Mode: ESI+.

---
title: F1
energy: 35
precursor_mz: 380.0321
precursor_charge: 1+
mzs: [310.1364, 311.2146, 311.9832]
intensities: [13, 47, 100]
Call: Reads as inorganic or metal-containing ion. A better scan would help confirm this. Estimated probability 0.78. Observed at 10.4 min.

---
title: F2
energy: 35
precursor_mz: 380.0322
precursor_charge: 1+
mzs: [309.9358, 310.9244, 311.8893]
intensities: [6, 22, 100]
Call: Reads as inorganic or metal-containing ion. A better scan would help confirm this. Estimated probability 0.78. Observed at 10.4 min.

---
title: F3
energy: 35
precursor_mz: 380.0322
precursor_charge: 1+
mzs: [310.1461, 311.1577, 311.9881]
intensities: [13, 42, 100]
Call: Reads as inorganic or metal-containing ion. A better scan would help confirm this. Estimated probability 0.78. Observed at 10.4 min.

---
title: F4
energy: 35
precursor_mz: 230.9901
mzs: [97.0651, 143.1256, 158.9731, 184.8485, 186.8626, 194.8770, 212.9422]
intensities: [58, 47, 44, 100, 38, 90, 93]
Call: Reads as inorganic or metal-containing ion. Estimated probability 0.65. Observed at 10.6 min.

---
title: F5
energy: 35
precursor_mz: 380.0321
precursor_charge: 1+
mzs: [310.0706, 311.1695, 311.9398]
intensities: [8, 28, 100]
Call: Reads as inorganic or metal-containing ion. A better scan would help confirm this. Estimated probability 0.78. Observed at 11.3 min.

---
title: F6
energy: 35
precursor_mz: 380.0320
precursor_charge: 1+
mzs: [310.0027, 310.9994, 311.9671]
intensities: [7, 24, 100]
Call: Reads as inorganic or metal-containing ion. A better scan would help confirm this. Estimated probability 0.78. Observed at 11.3 min.

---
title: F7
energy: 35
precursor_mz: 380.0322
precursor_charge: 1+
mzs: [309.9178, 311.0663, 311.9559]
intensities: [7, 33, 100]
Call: Reads as inorganic or metal-containing ion. A better scan would help confirm this. Estimated probability 0.78. Observed at 11.3 min.

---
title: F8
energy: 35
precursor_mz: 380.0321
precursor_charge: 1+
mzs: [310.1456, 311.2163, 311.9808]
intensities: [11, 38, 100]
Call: Reads as inorganic or metal-containing ion. A better scan would help confirm this. Estimated probability 0.78. Observed at 11.5 min.

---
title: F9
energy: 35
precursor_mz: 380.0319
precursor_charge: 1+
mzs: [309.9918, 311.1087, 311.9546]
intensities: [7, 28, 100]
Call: Reads as inorganic or metal-containing ion. A better scan would help confirm this. Estimated probability 0.78. Observed at 11.9 min.

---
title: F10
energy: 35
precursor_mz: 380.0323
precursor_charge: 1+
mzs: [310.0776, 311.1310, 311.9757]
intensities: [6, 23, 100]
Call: Reads as inorganic or metal-containing ion. A better scan would help confirm this. Estimated probability 0.78. Observed at 12.1 min.

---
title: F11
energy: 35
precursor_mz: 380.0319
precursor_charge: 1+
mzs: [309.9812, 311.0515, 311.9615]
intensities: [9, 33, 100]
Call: Reads as inorganic or metal-containing ion. A better scan would help confirm this. Estimated probability 0.78. Observed at 12.5 min.

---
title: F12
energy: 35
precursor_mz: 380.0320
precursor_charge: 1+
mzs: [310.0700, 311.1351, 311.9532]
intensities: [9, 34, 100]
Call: Reads as inorganic or metal-containing ion. A better scan would help confirm this. Estimated probability 0.78. Observed at 12.5 min.

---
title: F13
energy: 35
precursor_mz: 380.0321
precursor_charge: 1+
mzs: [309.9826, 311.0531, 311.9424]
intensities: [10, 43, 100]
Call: Reads as inorganic or metal-containing ion. A better scan would help confirm this. Estimated probability 0.78. Observed at 12.6 min.

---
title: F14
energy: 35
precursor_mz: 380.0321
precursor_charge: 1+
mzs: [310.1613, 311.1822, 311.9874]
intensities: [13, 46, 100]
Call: Reads as inorganic or metal-containing ion. A better scan would help confirm this. Estimated probability 0.78. Observed at 12.7 min.

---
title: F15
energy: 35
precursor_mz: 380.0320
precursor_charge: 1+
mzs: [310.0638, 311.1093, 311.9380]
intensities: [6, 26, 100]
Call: Reads as inorganic or metal-containing ion. A better scan would help confirm this. Estimated probability 0.78. Observed at 12.7 min.

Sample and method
Species named by the depositors: Spinacia oleracea
Acquired on: LTQ-FT (Thermo Fisher Scientific)
This injection: organism: Spinacia oleracea; tissue: leaf; treatment: no film
Repository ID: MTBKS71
